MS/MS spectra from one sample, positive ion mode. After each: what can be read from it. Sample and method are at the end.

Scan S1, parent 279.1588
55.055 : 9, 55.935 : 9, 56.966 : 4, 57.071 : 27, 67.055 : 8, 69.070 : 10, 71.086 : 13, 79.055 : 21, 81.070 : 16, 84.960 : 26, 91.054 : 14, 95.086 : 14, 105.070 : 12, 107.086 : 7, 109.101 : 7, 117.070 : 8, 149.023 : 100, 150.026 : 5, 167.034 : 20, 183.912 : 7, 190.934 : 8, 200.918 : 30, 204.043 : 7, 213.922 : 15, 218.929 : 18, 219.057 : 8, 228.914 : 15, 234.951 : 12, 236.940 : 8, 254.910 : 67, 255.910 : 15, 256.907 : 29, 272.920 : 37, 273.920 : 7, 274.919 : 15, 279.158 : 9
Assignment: The ion is C16H23O4+. RT = 7.1 min

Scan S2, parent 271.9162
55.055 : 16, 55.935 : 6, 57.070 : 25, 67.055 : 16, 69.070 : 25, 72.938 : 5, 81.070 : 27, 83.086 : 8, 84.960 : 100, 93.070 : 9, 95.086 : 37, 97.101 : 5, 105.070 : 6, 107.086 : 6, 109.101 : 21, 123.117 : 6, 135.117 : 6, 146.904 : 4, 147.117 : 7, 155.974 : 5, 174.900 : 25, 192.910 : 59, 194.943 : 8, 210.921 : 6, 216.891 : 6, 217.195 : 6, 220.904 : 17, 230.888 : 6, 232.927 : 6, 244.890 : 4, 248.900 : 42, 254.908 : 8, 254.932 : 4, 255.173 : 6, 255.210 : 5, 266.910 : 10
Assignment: Reads as inorganic or metal-containing ion. This scan alone may not settle the call. Estimated probability 0.78. RT = 7.3 min

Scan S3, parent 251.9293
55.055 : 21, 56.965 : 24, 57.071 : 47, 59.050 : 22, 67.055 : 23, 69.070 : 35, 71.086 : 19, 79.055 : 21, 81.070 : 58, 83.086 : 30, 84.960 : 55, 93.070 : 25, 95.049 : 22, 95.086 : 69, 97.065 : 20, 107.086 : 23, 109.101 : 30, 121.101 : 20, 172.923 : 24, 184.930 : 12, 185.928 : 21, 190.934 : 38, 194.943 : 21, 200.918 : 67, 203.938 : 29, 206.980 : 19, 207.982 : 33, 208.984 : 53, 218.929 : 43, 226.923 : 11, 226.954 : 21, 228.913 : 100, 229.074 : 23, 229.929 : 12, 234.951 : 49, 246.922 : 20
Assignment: Reads as inorganic or metal-containing ion. This scan alone may not settle the call. Estimated probability 0.78. RT = 7.0 min

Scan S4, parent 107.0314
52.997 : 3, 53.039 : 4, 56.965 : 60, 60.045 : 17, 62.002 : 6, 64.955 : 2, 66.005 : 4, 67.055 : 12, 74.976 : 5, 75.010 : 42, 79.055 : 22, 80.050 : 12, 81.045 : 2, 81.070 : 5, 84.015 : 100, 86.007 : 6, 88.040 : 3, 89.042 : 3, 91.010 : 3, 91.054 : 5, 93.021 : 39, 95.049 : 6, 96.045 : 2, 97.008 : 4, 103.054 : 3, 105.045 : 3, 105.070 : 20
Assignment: Unknown. RT = 7.3 min

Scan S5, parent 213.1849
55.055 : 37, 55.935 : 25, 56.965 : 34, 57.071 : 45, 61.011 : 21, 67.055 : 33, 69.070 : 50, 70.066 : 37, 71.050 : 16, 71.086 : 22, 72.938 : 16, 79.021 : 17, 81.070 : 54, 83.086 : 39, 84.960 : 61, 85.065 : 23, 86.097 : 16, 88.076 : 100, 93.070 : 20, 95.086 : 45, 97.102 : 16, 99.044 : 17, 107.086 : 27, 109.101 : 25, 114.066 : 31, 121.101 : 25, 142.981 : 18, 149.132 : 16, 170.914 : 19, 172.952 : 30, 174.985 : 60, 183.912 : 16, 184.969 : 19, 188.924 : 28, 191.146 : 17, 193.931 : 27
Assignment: Fragments with one fitting formula: 109.101 C8H13+, 99.044 C5H7O2+, 97.102 C7H13+, 95.086 C7H11+, 85.065 C5H9O+, 83.086 C6H11+, 81.070 C6H9+, 71.086 C5H11+, 71.050 C4H7O+, 69.070 C5H9+, 67.055 C5H7+, 57.071 C4H9+, 55.055 C4H7+. RT = 7.0 min

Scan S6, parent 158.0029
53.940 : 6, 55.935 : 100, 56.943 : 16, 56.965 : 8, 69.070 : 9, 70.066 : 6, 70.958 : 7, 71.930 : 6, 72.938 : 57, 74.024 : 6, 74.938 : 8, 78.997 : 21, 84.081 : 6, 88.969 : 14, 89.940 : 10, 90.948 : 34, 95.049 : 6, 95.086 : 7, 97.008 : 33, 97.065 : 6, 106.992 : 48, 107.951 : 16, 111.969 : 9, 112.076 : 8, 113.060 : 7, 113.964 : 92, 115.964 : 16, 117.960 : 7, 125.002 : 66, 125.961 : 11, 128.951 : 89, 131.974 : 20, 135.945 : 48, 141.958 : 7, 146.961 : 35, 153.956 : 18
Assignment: Reads as inorganic or metal-containing ion. Estimated probability 0.80. RT = 7.1 min

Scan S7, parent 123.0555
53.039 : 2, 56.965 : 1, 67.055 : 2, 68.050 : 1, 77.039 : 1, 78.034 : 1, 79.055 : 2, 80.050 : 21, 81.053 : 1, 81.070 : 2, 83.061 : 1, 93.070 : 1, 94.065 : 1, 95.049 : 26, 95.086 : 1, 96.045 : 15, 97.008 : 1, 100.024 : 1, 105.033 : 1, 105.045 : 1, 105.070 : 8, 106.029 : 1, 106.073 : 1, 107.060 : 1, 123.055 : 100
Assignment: The ion is C6H7N2O+. Estimated probability 1.00. RT = 7.3 min.
Peak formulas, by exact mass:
123.055 precursor
106.029 C6H4NO+ (NH3 lost)
105.045 C6H5N2+ (H2O lost)
96.045 C5H6NO+ (HCN lost)
80.050 C5H6N+ (HNCO lost)
78.034 C5H4N+ (CH3NO lost)
67.055 C5H7+ (CN2O lost)
53.039 C4H5+ (C2H2N2O lost)

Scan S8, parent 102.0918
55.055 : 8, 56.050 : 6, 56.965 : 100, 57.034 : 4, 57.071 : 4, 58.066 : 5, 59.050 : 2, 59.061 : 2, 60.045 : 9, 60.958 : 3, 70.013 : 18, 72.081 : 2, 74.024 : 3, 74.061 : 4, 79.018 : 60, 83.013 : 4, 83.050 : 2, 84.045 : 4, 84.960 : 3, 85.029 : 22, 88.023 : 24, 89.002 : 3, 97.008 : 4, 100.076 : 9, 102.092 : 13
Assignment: Ion formula probably C5H12NO+. Much of the strong signal is not assigned to this ion. RT = 7.3 min

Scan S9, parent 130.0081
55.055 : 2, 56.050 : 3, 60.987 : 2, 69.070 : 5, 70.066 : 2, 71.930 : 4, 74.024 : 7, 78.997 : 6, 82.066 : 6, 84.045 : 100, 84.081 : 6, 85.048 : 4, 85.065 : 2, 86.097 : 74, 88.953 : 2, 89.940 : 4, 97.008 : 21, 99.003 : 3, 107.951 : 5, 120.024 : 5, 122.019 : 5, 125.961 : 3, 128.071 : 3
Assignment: Not annotated. RT = 7.0 min

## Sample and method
MS platform: Q Exactive Plus
Run type: pooled QC
Method: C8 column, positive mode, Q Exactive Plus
Study: carnitine treatment, acute stage Chagas disease, liver and oesophagus, positive mode
MassIVE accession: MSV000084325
